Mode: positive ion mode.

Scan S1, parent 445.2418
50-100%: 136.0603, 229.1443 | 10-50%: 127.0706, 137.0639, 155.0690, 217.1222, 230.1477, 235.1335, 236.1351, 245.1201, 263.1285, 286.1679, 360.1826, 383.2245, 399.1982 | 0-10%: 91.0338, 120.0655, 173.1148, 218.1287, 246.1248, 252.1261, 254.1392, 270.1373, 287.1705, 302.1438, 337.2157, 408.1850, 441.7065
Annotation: Losses from the precursor: C2H6O to 399.1982. Small ions: 120.0655 C4H10NO3+. Retention time: 3.1 min.

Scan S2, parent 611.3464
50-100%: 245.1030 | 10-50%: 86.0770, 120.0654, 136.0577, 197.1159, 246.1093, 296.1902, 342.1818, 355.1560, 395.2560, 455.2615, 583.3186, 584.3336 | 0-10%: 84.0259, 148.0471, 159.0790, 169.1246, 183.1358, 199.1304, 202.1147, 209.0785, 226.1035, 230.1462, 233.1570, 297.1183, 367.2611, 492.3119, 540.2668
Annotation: Losses from the precursor: HCN to 584.3336. Small ions: 120.0654 C4H10NO3+. Retention time: 3.2 min.

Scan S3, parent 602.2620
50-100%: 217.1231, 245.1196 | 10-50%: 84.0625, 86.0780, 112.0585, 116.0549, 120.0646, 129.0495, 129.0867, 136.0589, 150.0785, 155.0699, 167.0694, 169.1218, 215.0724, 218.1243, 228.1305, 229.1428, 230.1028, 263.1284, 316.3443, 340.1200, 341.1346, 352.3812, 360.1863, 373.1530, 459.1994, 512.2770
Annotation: C29H40N5O7S+; most likely C29H39N5O7S as [M+H]+. No structure assigned. A better scan would help confirm this. (p = 0.78). Retention time: 3.2 min.
Structure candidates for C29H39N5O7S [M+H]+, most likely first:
  CSCCC(NC(=O)C1CCC(=O)N1)C(=O)N1CCCC1C(=O)NC(Cc1ccccc1)C(=O)N1CCCC1C(=O)O (in silico), p=0.16
  other, p=0.84
Annotated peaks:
  120.0646: C4H10NO3+
  150.0785: C8H10N2O+•
  155.0699: C8H11O3+
  167.0694: C9H11O3+
  169.1218: C10H17O2+
  217.1231: C14H17O2+
  228.1305: C5H18N5O5+
  229.1428: C12H21O4+
  245.1196: C12H21O3S+
  341.1346: C15H21N2O7+
  512.2770: C28H38N3O6+ (CH2N2OS lost)

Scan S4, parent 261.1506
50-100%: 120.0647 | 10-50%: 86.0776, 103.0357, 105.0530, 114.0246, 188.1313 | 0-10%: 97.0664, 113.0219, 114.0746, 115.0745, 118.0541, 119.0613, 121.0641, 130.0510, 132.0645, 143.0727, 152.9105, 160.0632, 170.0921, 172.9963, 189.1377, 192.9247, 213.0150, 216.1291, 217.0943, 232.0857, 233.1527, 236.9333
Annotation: Small ions: 120.0647 C4H10NO3+. Retention time: 3.3 min.

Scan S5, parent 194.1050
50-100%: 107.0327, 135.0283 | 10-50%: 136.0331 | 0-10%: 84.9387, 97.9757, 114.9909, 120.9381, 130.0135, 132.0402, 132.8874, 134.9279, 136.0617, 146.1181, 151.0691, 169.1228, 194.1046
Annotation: Best ion formula, uncertain: C8H12N5O+. A better scan would help confirm this. Much of the strong signal is not assigned to this ion. Retention time: 3.6 min.

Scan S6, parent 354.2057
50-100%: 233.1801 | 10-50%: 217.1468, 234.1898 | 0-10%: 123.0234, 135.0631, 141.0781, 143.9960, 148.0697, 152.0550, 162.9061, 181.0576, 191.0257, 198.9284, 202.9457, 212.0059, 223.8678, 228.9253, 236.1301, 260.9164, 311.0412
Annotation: Best ion formula, uncertain: C22H28NO3+. A better scan would help confirm this. Much of the strong signal is not assigned to this ion. Retention time: 4.0 min.

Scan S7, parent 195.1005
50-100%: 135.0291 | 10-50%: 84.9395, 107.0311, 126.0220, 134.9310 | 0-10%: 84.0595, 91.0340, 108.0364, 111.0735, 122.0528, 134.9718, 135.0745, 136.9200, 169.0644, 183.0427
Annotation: Best ion formula, uncertain: C11H15O3+. A better scan would help confirm this. Much of the strong signal is not assigned to this ion. Retention time: 4.2 min.

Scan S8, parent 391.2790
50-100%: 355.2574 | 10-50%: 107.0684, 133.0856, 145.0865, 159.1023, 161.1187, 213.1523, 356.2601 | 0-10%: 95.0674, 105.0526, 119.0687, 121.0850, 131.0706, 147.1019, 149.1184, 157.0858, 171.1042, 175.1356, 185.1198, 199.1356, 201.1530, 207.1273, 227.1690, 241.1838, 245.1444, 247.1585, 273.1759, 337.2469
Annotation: Losses from the precursor: 2 H2O to 355.2574. Small ions: 159.1023 C8H15O3+, 147.1019 C7H15O3+, 145.0865 C7H13O3+, 131.0706 C6H11O3+, 121.0850 C5H13O3+. Retention time: 4.7 min.

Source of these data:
Acquired on: maXis
Time: 72 h anaerobic incubation
Strain: Lactobacillus gasseri EX336960VC07
Extract: methanol
Method: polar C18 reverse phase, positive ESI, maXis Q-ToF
Run type: medium control
Medium: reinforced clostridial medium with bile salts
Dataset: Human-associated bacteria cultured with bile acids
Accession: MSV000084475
